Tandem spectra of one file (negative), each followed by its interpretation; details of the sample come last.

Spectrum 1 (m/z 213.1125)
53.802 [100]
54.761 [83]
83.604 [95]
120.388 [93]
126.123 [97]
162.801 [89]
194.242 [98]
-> Best ion formula, uncertain: C11H17O4-. This scan alone may not settle the call. Much of the strong signal is not assigned to this ion.

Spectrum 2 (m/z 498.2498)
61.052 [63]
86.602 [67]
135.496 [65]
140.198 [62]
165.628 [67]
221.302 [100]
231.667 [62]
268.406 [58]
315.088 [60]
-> Best ion formula, uncertain: C28H36NO7-. This scan alone may not settle the call. Much of the strong signal is not assigned to this ion.

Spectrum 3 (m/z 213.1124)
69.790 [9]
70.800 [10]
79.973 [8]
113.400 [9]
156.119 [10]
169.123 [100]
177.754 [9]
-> Best ion formula, uncertain: C11H17O4-. Estimated probability 0.64.
Peaks: 169.123: C10H17O2-

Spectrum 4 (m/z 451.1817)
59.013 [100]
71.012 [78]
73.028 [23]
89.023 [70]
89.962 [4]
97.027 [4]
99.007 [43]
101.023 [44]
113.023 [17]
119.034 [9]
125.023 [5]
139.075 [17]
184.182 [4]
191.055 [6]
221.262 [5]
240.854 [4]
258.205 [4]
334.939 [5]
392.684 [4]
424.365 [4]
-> Ion C19H31O12-, likely [M-H]- of C19H32O12; structure open.

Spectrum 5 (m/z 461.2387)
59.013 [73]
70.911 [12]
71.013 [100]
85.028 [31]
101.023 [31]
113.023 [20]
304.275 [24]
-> The ion is C22H37O10-.

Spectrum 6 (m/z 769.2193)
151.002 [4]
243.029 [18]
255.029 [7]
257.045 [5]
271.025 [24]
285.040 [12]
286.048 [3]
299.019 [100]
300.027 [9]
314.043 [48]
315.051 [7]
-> Tentatively COc1cc(-c2oc3cc(O)cc(O)c3c(=O)c2OC2OC(COC3OC(C)C(O)C(O)C3O)C(OC3OC(C)C(O)C(O)C3O)C(O)C2O)ccc1O or a related isomer (C34H42O20, [M-H]-). Estimated probability 0.52.
Candidates for C34H42O20 [M-H]-, with the chance of each: Typhaneoside, COc1cc(-c2oc3cc(O)cc(O)c3c(=O)c2OC2OC(COC3OC(C)C(O)C(O)C3O)C(O)C(O)C2OC2OC(C)C(O)C(O)C2O)ccc1O: 0.30 | COc1cc(-c2oc3cc(O)cc(O)c3c(=O)c2OC2OC(COC3OC(C)C(O)C(O)C3OC3OC(C)C(O)C(O)C3O)C(O)C(O)C2O)ccc1O: 0.08 | COc1cc(-c2c(OC3OC(COC4OC(C)C(O)C(O)C4O)C(O)C(O)C3OC3OC(C)C(O)C(O)C3O)oc3c(O)cc(O)cc3c2=O)ccc1O: 0.08 | COc1cc(-c2oc3cc(O)cc(O)c3c(=O)c2OC2OC(COC3OC(C)C(O)C(O)C3O)C(OC3OC(C)C(O)C(O)C3O)C(O)C2O)ccc1O: 0.06 | COc1cc(-c2oc3cc(O)cc(O)c3c(=O)c2OC2(C3OC(C)C(O)C(O)C3O)OC(COC3OC(C)C(O)C(O)C3O)C(O)C(O)C2O)ccc1O: 0.06 | something else: 0.42
Peaks: 243.029: C13H7O5- | 257.045: C14H9O5- | 285.040: C15H9O6- | 314.043: C16H10O7-• | 315.051: C16H11O7-

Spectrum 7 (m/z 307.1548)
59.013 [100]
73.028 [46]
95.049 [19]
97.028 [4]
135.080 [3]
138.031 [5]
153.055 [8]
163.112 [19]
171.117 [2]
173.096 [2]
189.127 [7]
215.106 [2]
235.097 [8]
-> Best ion formula, uncertain: C17H23O5-.

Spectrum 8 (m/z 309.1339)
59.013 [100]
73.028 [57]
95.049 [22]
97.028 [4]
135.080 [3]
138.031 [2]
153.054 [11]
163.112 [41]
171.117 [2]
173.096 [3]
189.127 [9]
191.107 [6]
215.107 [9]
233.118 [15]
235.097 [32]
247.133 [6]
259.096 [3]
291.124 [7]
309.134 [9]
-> The ion is C16H21O6-.

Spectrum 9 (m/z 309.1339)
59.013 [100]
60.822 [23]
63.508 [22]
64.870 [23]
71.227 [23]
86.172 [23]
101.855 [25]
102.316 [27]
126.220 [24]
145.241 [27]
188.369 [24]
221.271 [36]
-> Best ion formula, uncertain: C16H21O6-. Much of the strong signal is not assigned to this ion.

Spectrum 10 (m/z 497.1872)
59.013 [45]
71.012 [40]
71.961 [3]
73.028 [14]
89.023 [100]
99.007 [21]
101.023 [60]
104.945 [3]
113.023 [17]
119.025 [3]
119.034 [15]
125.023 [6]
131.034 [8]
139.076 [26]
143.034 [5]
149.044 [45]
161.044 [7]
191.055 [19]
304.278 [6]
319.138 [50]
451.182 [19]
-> The ion is C20H33O14-. Another ion of the same compound would help confirm this.

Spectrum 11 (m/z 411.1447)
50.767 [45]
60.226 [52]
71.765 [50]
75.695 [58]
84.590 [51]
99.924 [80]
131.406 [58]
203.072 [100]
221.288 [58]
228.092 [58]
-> The ion is C23H23O7-. This scan alone may not settle the call. Much of the strong signal is not assigned to this ion.

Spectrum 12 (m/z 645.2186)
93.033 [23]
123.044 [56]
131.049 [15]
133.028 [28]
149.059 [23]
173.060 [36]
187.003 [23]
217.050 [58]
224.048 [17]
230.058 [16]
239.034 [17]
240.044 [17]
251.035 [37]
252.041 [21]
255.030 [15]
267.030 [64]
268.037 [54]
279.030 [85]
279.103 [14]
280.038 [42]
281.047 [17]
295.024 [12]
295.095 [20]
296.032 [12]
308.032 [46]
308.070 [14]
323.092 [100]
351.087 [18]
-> Ion C32H37O14-, likely [M-H]- of C32H38O14; structure open. Likely class: Flavonoids. Estimated probability 0.78.
Peaks: 173.060: C11H9O2- | 217.050: C12H9O4- | 224.048: C14H8O3-• | 230.058: C13H10O4-• | 240.044: C14H8O4-• | 268.037: C15H8O5-• | 279.103: C18H15O3- | 308.070: C18H12O5-• | 323.092: C19H15O5- | 351.087: C20H15O6-

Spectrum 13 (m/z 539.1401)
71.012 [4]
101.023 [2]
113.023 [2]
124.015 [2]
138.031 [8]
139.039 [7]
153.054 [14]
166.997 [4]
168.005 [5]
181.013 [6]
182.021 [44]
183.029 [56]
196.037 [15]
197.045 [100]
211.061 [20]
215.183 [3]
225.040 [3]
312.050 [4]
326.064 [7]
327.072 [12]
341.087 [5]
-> Tentatively COc1cc(C(=O)OCC2OC(Oc3c(OC)cc(C(=O)O)cc3OC)C(O)C(O)C2O)cc(OC)c1O or a related isomer (C24H28O14, [M-H]-). Estimated probability 0.52.
Candidates for C24H28O14 [M-H]-, with the chance of each: COc1cc(C(=O)OCC2OC(Oc3c(OC)cc(C(=O)O)cc3OC)C(O)C(O)C2O)cc(OC)c1O: 0.19 | COc1cc(C(=O)OCC2OC(OC(=O)c3cc(OC)c(O)c(OC)c3)C(O)C(O)C2O)cc(OC)c1O: 0.17 | COC(=O)c1cc(OC)c(OC2OC(COC(=O)c3cc(O)c(O)c(OC)c3)C(O)C(O)C2O)c(OC)c1 (in silico): 0.03 | something else: 0.61
Peaks: 181.013: C8H5O5- | 182.021: C8H6O5-• | 183.029: C8H7O5- | 196.037: C9H8O5-• | 197.045: C9H9O5- | 211.061: C10H11O5- | 327.072: C14H15O9- | 341.087: C15H17O9-
